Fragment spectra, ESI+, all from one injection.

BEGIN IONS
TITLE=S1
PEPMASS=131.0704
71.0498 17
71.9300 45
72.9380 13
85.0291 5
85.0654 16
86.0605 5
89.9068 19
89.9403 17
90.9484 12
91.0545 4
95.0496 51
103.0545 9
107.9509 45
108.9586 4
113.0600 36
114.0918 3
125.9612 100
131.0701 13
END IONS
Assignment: C6H11O3+; most likely C6H10O3 as [M+H]+. No structure assigned. Some main peaks are unassigned, so the spectrum may be mixed. Elutes at 4.9 min.

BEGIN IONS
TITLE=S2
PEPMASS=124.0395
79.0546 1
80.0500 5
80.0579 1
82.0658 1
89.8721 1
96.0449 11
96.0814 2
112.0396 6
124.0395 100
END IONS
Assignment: C6H6NO2+; most likely C6H5NO2 as [M+H]+. No structure assigned. (p = 0.78). Elutes at 4.9 min.
Fragment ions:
m/z 80.0500 C5H6N+
m/z 96.0449 C5H6NO+
m/z 124.0395 C6H6NO2+ precursor

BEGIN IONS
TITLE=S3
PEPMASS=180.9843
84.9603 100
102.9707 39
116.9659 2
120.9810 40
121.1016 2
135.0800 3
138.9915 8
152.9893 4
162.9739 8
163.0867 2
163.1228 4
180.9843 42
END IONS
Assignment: Likely calcium adduct ion: CaC3H9O4S+. (p = 0.82). Elutes at 5.0 min.

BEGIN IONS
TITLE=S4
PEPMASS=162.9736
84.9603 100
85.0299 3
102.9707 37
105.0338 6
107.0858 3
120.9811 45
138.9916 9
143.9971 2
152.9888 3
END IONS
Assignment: Likely calcium adduct ion: CaC3H7O3S+. (p = 0.65). Elutes at 4.7 min.

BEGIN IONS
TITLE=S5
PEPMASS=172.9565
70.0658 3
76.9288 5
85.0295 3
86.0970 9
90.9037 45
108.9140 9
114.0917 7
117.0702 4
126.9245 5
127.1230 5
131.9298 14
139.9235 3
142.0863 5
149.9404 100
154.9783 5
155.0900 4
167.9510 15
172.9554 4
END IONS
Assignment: Reads as inorganic or metal-containing ion. (p = 0.80). Elutes at 4.7 min.

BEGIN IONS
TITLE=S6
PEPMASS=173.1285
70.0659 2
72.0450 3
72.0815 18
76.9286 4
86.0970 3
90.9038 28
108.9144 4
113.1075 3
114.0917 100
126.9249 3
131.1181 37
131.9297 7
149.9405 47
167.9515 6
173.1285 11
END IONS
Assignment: [M+H]+ of C8H16N2O2, probably N-(4-acetamidobutyl)acetamide, CC(=O)NCCCCNC(C)=O. Likely class: Carboxylic acids and derivatives. (p = 0.74). Elutes at 5.0 min.
Possible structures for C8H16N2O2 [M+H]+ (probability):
N-(4-acetamidobutyl)acetamide, CC(=O)NCCCCNC(C)=O: 74%
something else: 26%
Fragment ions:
m/z 72.0815 C4H10N+
m/z 114.0917 C6H12NO+ from *CCCCNC(C)=O
m/z 131.1181 C6H15N2O+
m/z 173.1285 C8H17N2O2+ precursor

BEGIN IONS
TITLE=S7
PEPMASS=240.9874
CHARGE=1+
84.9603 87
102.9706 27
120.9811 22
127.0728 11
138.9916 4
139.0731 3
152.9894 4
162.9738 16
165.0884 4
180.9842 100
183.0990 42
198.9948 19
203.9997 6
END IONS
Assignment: Reads as inorganic or metal-containing ion. (p = 0.80). Elutes at 4.7 min.

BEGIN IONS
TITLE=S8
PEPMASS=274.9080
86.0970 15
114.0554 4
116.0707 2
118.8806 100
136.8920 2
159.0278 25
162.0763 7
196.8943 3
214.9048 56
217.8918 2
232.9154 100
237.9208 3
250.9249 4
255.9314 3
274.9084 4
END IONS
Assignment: Reads as inorganic or metal-containing ion. (p = 0.80). Elutes at 4.7 min.

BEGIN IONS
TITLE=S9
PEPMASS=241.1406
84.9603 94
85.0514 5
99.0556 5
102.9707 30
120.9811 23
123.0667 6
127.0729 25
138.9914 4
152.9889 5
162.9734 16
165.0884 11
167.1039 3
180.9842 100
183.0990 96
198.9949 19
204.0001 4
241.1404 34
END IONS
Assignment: Low-mass fragments fit 123.0667 C5H7N4+. No formula scored well. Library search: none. Elutes at 4.8 min.

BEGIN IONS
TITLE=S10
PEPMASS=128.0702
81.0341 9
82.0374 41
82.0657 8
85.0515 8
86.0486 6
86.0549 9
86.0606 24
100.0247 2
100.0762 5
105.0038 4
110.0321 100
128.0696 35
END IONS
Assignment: Tentative composition C6H10NO2+. Possibly formed in the source. Elutes at 4.7 min.

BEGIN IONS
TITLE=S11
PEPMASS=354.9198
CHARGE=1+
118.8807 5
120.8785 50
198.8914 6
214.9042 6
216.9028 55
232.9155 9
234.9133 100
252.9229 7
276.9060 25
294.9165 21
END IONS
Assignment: Reads as inorganic or metal-containing ion. (p = 0.80). Elutes at 4.9 min.

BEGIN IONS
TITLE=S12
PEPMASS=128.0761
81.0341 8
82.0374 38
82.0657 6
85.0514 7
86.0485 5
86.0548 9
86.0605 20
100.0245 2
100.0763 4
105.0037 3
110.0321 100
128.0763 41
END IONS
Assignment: No formula scored well. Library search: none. Elutes at 4.9 min.

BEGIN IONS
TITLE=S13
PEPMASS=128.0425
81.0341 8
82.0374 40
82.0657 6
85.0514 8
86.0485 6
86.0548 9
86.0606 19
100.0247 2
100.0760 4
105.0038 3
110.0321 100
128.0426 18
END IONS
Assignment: Composition C6H7O3+; not identified further. The selected precursor is its M+1 isotope peak. Elutes at 4.8 min.

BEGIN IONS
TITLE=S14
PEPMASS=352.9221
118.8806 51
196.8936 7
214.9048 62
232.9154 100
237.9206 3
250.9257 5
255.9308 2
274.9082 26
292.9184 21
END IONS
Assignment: Reads as inorganic or metal-containing ion. (p = 0.80). Elutes at 4.9 min.

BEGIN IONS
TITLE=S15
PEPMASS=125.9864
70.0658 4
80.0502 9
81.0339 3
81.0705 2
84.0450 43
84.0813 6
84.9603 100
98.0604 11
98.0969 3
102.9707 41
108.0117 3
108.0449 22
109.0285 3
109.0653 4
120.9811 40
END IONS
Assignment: Likely calcium adduct ion: CaC3H4NO2+. (p = 0.65). Elutes at 4.8 min.

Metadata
Listed for the study as a whole: Fungi, Bacteria, Eukaryota
Study design: Ocean sediments from the Arctic and the Gulf of Maine were profiled by untargeted metabolomics. The runs are single environmental samples with no treatment groups.
Preparation in this study: Sediment extracts analysed by UHPLC coupled to Q Exactive Orbitrap mass spectrometer.
Method: UHPLC Q Exactive Orbitrap
Material: ocean sediment
Project: Ocean Sediments
